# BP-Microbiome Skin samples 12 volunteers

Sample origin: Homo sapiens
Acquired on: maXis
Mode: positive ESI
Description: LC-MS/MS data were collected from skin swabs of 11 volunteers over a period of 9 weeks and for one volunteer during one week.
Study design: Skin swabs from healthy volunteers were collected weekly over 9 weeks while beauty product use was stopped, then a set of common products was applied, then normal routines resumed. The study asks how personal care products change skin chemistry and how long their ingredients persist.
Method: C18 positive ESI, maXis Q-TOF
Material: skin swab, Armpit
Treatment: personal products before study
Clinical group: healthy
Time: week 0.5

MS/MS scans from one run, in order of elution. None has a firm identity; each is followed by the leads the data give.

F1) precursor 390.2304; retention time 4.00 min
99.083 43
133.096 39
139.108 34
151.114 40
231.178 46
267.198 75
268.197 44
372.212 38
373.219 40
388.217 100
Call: Tentative composition C19H36NO5S+. A better scan would help confirm this.

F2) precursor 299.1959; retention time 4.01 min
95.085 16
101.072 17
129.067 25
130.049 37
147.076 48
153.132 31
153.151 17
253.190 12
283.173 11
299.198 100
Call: Likely formula C15H26N2O4 ([M+H]+, ion C15H27N2O4+). Likely class: Carboxylic acids and derivatives. (p = 0.86).
Fragment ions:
95.085: C7H11+
101.072: C4H9N2O+ loss of C11H18O3
129.067: C5H9N2O2+ loss of C10H18O2
130.049: C5H8NO3+ loss of C10H19NO
147.076: C5H11N2O3+ loss of C10H16O
253.190: C14H25N2O2+ loss of CH2O2
299.198: C15H27N2O4+ precursor

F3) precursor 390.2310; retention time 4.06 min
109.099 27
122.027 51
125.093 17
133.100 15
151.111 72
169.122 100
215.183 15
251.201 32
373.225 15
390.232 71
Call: Likely formula C19H35NO5S ([M+H]+, ion C19H36NO5S+). (p = 0.75).
Fragment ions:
122.027: C3H8NO2S+
133.100: C10H13+
151.111: C10H15O+
169.122: C10H17O2+
215.183: C13H27S+ loss of C6H9NO5
251.201: C16H27O2+ loss of C3H9NO3S
390.232: C19H36NO5S+ precursor
Chance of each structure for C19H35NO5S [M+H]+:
CCCCCC(CC(=O)CCCCCCCC(=O)O)SCC(N)C(=O)O (in silico) 11%
CC(C)N(C(C)C)S(=O)(=O)CC12CCC(CC13OCC(CO)O3)C2(C)C 4%
something else 85%

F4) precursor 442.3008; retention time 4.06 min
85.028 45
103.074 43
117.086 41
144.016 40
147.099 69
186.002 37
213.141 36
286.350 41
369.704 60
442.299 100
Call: Tentative composition C20H44NO9+. The call may need more than this one scan. Some main peaks are unassigned, so the spectrum may be mixed.

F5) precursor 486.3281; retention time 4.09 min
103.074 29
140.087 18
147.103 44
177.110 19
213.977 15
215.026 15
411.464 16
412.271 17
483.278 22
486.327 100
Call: No confident match or formula.

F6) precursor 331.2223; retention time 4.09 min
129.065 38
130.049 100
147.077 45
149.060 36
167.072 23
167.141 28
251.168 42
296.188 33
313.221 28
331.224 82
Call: Likely formula C16H30N2O5 ([M+H]+, ion C16H31N2O5+). Likely class: Carboxylic acids and derivatives. (p = 0.81).
Fragment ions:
129.065: C5H9N2O2+
130.049: C5H8NO3+
147.077: C5H11N2O3+ loss of C11H20O2
149.060: C9H9O2+ loss of C7H22N2O3
167.072: C9H11O3+ loss of C7H20N2O2
167.141: C11H19O+ loss of C5H12N2O4
331.224: C16H31N2O5+ precursor

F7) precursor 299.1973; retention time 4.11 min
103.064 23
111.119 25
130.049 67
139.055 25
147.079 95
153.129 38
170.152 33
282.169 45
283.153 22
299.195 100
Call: Composition C15H27N2O4+; not identified further.

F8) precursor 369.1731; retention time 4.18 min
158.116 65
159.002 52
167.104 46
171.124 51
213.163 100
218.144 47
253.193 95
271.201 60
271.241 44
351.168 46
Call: Composition C19H29O5S+; not identified further. A better scan would help confirm this. Some main peaks are unassigned, so the spectrum may be mixed.

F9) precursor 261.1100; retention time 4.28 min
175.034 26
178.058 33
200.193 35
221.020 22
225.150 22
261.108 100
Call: Tentative composition C13H18NaO4+. A better scan would help confirm this.

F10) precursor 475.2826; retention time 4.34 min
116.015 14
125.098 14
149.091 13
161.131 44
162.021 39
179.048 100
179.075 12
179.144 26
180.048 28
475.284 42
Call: Likely formula C23H42N2O6S ([M+H]+, ion C23H43N2O6S+). Likely class: Carboxylic acids and derivatives. A better scan would help confirm this. (p = 0.76).
Fragment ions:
149.091: C5H13N2O3+
161.131: C12H17+
162.021: C5H8NO3S+
179.075: C7H15O3S+
179.144: C12H19O+
180.048: C9H10NOS+
475.284: C23H43N2O6S+ precursor

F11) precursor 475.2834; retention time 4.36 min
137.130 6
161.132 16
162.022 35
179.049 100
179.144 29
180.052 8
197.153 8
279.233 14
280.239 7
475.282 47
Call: Likely formula C23H42N2O6S ([M+H]+, ion C23H43N2O6S+). Likely class: Carboxylic acids and derivatives. (p = 0.80).
Fragment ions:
161.132: C12H17+
162.022: C5H8NO3S+
179.144: C12H19O+
197.153: C12H21O2+
279.233: C18H31O2+ loss of C5H12N2O4S
475.282: C23H43N2O6S+ precursor

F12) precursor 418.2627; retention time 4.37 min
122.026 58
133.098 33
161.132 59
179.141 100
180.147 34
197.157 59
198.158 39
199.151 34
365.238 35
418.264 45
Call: Composition C21H40NO5S+; not identified further. A better scan would help confirm this.

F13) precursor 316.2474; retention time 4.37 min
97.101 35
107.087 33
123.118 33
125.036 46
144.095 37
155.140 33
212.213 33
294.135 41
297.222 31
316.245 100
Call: Tentative composition C17H34NO4+. A better scan would help confirm this.

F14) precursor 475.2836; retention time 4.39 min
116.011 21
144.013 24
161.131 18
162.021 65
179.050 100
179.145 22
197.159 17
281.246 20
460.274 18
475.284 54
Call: Tentative composition C23H43N2O6S+. (p = 0.60).
Fragment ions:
161.131: C12H17+
162.021: C5H8NO3S+
179.145: C12H19O+
281.246: C18H33O2+ loss of C5H10N2O4S
475.284: C23H43N2O6S+ precursor
Chance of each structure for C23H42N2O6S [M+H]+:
CCCCCCCCCCCCC=CC(SCC(N)C(=O)NCC(=O)O)C(O)CC(=O)O 19%
something else 81%

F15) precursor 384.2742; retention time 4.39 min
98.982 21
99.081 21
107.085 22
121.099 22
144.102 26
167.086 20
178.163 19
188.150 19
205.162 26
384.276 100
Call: Tentative composition C21H38NO5+. A better scan would help confirm this.

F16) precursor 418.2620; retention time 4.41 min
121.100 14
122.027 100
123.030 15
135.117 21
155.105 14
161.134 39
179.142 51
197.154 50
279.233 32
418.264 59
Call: Likely formula C21H39NO5S ([M+H]+, ion C21H40NO5S+). (p = 0.89).
Fragment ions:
121.100: C9H13+
122.027: C3H8NO2S+
135.117: C10H15+
155.105: C9H15O2+
161.134: C12H17+
179.142: C12H19O+
197.154: C12H21O2+
279.233: C18H31O2+ loss of C3H9NO3S
418.264: C21H40NO5S+ precursor

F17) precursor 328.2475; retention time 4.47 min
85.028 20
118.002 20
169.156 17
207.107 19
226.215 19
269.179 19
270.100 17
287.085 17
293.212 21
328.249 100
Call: Tentative composition C18H34NO4+. A better scan would help confirm this.

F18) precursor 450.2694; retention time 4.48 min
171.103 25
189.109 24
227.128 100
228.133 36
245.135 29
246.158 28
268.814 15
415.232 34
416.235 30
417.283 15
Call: Composition C21H40NO9+; not identified further. A better scan would help confirm this. Some main peaks are unassigned, so the spectrum may be mixed.

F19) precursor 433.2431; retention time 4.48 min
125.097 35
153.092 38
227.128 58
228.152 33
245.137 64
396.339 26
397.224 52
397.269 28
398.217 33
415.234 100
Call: Tentative composition C21H37O9+.
Fragment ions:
125.097: C8H13O+
153.092: C9H13O2+
227.128: C12H19O4+
245.137: C12H21O5+ loss of C9H16O4
397.224: C21H33O7+ loss of 2 H2O
415.234: C21H35O8+ loss of H2O

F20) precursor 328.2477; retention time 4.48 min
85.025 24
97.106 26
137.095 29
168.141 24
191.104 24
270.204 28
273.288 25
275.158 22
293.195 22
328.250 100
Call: Tentative composition C18H34NO4+. A better scan would help confirm this. Some main peaks are unassigned, so the spectrum may be mixed.

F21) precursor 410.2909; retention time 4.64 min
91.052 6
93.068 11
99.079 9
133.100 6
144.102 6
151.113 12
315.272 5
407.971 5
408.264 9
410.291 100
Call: Tentative composition C23H40NO5+.

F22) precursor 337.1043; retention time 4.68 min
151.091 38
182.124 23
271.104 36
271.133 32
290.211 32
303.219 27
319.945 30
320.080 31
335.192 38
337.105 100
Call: Tentative composition C18H18NaO5+. Another ion of the same compound would help confirm this. Some main peaks are unassigned, so the spectrum may be mixed.

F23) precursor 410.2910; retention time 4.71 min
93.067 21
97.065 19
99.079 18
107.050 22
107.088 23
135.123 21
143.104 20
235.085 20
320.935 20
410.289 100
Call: Tentative composition C23H40NO5+. Some main peaks are unassigned, so the spectrum may be mixed.

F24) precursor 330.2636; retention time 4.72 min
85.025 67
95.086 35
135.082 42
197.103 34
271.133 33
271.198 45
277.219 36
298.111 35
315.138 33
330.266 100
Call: Tentative composition C18H36NO4+. A better scan would help confirm this. Some main peaks are unassigned, so the spectrum may be mixed.

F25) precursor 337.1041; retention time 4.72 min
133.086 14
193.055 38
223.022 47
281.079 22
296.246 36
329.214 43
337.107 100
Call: Tentative composition C18H18NaO5+. Another ion of the same compound would help confirm this.

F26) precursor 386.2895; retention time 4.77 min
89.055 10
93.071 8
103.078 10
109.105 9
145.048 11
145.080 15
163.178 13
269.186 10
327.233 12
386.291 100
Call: Tentative composition C21H40NO5+. A better scan would help confirm this.

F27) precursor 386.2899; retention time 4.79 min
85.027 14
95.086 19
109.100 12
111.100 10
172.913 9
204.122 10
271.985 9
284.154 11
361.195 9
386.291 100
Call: Tentative composition C21H40NO5+.

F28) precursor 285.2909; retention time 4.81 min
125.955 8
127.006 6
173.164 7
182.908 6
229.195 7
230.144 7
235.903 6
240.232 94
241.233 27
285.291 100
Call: Likely formula C17H36N2O ([M+H]+, ion C17H37N2O+). A better scan would help confirm this. (p = 0.77).
Fragment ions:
173.164: C9H21N2O+ loss of C8H16
240.232: C15H30NO+ loss of C2H7N
285.291: C17H37N2O+ precursor
Chance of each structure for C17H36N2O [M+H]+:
N-[3-(Dimethylamino)propyl]dodecanamide, CCCCCCCCCCCC(=O)NCCCN(C)C 15%
something else 85%

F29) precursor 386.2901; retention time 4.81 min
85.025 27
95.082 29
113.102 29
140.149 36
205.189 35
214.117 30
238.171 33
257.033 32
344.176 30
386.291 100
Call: Tentative composition C21H40NO5+. A better scan would help confirm this. Some main peaks are unassigned, so the spectrum may be mixed.

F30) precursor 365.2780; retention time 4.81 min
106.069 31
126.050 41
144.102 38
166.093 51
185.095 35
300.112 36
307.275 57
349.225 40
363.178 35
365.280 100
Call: Tentative composition C19H38N2NaO3+. A better scan would help confirm this. Some main peaks are unassigned, so the spectrum may be mixed.
